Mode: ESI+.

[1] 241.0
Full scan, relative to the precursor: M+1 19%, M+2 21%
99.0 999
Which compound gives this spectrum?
Likely inorganic or metal-containing ion. Retention 184 s.

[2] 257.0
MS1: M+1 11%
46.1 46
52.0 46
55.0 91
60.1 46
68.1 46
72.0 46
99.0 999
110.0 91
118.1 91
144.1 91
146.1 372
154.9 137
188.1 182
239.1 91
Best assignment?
Likely inorganic or metal-containing ion. A better scan would help confirm this. Retention 182 s.

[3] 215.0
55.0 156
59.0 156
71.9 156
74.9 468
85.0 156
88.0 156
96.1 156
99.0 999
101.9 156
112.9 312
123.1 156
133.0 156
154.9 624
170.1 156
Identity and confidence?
Likely inorganic or metal-containing ion. A better scan would help confirm this. Retention 184 s.

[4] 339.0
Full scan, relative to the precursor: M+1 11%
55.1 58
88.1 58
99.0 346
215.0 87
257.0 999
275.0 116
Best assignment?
Likely inorganic or metal-containing ion. Retention 184 s.

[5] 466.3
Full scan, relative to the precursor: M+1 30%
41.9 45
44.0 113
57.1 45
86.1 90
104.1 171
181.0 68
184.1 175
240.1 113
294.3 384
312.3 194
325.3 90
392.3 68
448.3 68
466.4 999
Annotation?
Best ion formula, uncertain: C27H48NO5+. This spectrum alone may not be enough to confirm it. Retention 165 s.

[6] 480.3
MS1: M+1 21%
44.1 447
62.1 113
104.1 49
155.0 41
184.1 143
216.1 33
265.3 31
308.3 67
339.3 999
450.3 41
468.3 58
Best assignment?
Best ion formula, uncertain: C27H46NO6+. This spectrum alone may not be enough to confirm it. Retention 179 s.

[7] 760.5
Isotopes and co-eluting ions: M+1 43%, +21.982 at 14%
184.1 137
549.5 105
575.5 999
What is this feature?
Ion C41H79NO9P+, likely [M+H]+ of C41H78NO9P; structure open. A better scan would help confirm this. Retention 184 s.

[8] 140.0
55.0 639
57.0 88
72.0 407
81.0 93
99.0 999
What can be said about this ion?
Likely inorganic or metal-containing ion. Retention 183 s.

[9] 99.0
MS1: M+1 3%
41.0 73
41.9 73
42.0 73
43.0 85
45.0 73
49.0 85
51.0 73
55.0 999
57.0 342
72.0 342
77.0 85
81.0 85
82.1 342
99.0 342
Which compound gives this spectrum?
Likely inorganic or metal-containing ion. Retention 183 s.

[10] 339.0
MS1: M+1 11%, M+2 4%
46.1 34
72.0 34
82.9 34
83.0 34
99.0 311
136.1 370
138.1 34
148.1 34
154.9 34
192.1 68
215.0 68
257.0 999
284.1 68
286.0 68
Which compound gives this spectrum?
Likely inorganic or metal-containing ion. A better scan would help confirm this. Retention 183 s.

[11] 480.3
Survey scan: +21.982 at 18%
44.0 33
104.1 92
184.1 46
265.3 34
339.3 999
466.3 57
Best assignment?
Best ion formula, uncertain: C27H46NO6+. This spectrum alone may not be enough to confirm it. Retention 165 s.

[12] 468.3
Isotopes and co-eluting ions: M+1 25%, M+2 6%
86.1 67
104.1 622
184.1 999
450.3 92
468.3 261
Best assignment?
Best ion formula, uncertain: C26H46NO6+. This spectrum alone may not be enough to confirm it. Retention 169 s.

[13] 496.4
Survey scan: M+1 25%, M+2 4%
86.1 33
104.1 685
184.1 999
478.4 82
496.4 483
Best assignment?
Best ion formula, uncertain: C28H50NO6+. This spectrum alone may not be enough to confirm it. Retention 165 s.

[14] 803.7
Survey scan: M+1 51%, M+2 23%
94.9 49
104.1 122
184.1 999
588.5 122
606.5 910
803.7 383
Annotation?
Best ion formula, uncertain: C46H96N2O6P+. Retention 165 s.

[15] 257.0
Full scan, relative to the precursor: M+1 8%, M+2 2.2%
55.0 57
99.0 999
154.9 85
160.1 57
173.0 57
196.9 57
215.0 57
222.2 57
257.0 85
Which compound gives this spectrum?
Likely inorganic or metal-containing ion. Retention 183 s.

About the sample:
Mass spectrometer: ABI Sciex 6600 TripleTOF
Study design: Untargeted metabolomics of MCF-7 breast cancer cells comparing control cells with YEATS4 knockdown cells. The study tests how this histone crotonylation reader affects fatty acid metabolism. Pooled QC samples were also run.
Run details: run type: pooled QC; sample source: MCF-7 cell; treatment: quality control; chromatography: Reversed phase; ACQUITY UPLC BEH Amide (100 x 2.1mm,1.7um)
Title: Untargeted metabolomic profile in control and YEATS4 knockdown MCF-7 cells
